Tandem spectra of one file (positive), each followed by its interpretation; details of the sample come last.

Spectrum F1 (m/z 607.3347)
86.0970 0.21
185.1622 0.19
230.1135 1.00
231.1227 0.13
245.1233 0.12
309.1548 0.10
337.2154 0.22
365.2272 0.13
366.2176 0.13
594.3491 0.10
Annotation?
Unassigned. Retention time: 3.1 min.

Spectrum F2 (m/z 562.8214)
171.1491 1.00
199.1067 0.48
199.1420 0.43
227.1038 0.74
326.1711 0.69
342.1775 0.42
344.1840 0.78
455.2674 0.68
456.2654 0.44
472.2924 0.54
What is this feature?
By mass alone: 171.1491 C9H19N2O+. Retention time: 3.1 min.

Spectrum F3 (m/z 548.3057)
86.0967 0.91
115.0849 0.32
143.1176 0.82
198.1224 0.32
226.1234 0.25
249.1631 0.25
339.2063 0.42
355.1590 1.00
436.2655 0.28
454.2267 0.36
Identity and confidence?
By mass alone: 143.1176 C7H15N2O+, 86.0967 C5H12N+. Retention time: 3.1 min.

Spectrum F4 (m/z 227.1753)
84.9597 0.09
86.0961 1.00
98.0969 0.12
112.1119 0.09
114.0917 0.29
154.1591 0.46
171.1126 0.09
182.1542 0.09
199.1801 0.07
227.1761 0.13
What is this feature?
Ion C12H23N2O2+, likely [M+H]+ of C12H22N2O2; structure open. Class: Carboxylic acids and derivatives. Retention time: 3.2 min.
Assigned peaks: 86.0961 C5H12N+ (loss of C7H11NO2); 98.0969 C6H12N+ (loss of C6H11NO2); 112.1119 C7H14N+ (loss of C5H9NO2); 114.0917 C6H12NO+ (loss of C6H11NO); 154.1591 C10H20N+ (loss of C2H3NO2); 171.1126 C8H15N2O2+ (loss of C4H8); 199.1801 C11H23N2O+ (loss of CO); 227.1761 C12H23N2O2+ (precursor)
Ranked candidates: Cyclo(L-leucyl-leucyl), CC(C)CC1NC(=O)C(CC(C)C)NC1=O as [M+H]+: 0.15; Leucylleucine, CC(C)CC(N)C(=O)NC(CC(C)C)C(=O)O as [M+H-H2O]+: 0.14; Cyclo-(Leu-Ile), CCC(C)C1N=C(O)C(CC(C)C)N=C1O as [M+H]+: 0.06; something else: 0.65

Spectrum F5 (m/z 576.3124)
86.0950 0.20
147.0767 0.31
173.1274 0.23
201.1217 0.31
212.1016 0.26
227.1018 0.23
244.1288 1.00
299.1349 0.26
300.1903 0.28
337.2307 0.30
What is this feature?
Unassigned. Retention time: 3.2 min.

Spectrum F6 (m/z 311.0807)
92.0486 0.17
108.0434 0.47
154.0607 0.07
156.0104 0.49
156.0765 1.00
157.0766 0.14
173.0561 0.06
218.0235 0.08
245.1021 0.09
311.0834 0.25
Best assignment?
[M+H]+ of C12H14N4O4S, probably Sulfadimethoxine, COc1cc(NS(=O)(=O)c2ccc(N)cc2)nc(OC)n1. Class: Benzene and substituted derivatives. Retention time: 3.4 min.
Assigned peaks: 92.0486 C6H6N+ (piece *c1ccc(N)cc1); 108.0434 C6H6NO+; 154.0607 C6H8N3O2+ (piece *Nc1cc(OC)nc(OC)n1); 156.0104 C6H6NO2S+ (piece *S(=O)(=O)c1ccc(N)cc1); 156.0765 C6H10N3O2+ (piece *Nc1cc(OC)nc(OC)n1); 245.1021 C12H13N4O2+ (loss of H2O2S)
Ranked candidates for C12H14N4O4S [M+H]+: Sulfadimethoxine, COc1cc(NS(=O)(=O)c2ccc(N)cc2)nc(OC)n1: 0.77; sulphamoprine, COc1cc(OC)nc(NS(=O)(=O)c2ccc(N)cc2)n1: 0.09; Sulfadoxine, COc1ncnc(NS(=O)(=O)c2ccc(N)cc2)c1OC: 0.05; something else: 0.09

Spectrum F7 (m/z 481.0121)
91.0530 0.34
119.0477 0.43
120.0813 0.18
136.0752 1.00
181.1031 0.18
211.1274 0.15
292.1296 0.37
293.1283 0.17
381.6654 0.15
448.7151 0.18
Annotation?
By mass alone: 136.0752 C8H10NO+. Retention time: 3.4 min.

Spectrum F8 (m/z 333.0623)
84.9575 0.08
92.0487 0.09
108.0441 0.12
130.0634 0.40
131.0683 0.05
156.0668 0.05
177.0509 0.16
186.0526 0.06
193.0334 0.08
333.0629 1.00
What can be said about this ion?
Composition C12H14N4NaO4S+; not identified further. Another ion of the same compound would help confirm this. Retention time: 3.4 min.

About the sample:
Source: Cutibacterium acnes
Acquired on: maXis
Method: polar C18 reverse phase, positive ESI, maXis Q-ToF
Extract: methanol
Time: 72 h anaerobic incubation
Material: bacterial culture
Strain: Propionibacterium acnes HL050PA2
Medium: fecal culture medium with bile salts
Study: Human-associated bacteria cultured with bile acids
